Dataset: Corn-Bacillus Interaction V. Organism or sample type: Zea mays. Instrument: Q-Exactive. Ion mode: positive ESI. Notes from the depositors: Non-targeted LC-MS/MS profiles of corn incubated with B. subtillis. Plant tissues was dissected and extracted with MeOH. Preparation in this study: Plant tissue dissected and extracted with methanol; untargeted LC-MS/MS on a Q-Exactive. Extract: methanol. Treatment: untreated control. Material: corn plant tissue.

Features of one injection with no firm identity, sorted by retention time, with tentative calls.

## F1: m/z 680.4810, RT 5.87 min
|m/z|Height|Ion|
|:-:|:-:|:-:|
|383.1408|36.1|C22H24O4P+|
|439.2032|62.7|C26H32O4P+|
|440.2065|19.9||
|495.2658|100.0|C30H40O4P+|
|496.2690|38.2||
|551.3283|43.6|C34H48O4P+|
|552.3315|20.2||
|607.3911|38.3|C38H56O4P+ (loss of C4H11N)|
|608.3943|20.0||
|663.4538|21.7|C42H64O4P+ (loss of NH3)|
Call: [M+NH4]+ of C42H63O4P, probably Tris(2,4-di-tert-butylphenyl)phosphate, CC(C)(C)c1ccc(OP(=O)(Oc2ccc(C(C)(C)C)cc2C(C)(C)C)Oc2ccc(C(C)(C)C)cc2C(C)(C)C)c(C(C)(C)C)c1. Class: Organic phosphoric acids and derivatives. (p = 0.85).
Ranked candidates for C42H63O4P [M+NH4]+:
0.85 Tris(2,4-di-tert-butylphenyl)phosphate, CC(C)(C)c1ccc(OP(=O)(Oc2ccc(C(C)(C)C)cc2C(C)(C)C)Oc2ccc(C(C)(C)C)cc2C(C)(C)C)c(C(C)(C)C)c1
0.15 none of these

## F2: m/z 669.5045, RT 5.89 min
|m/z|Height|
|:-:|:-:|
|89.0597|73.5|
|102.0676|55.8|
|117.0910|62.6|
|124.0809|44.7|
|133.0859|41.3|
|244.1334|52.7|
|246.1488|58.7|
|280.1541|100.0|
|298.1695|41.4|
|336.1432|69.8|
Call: Unassigned.

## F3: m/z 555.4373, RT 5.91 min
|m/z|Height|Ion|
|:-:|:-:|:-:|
|163.1118|9.6|C11H15O+|
|181.1224|4.7|C11H17O2+|
|190.1226|16.8|C12H16NO+|
|208.1332|15.8|C12H18NO2+|
|218.1176|6.2|C13H16NO2+|
|236.1280|29.8|C13H18NO3+|
|237.1314|4.8||
|254.1385|100.0|C13H20NO4+|
|255.1417|16.3||
Call: Ion formula probably C31H59N2O6+. (p = 0.57)
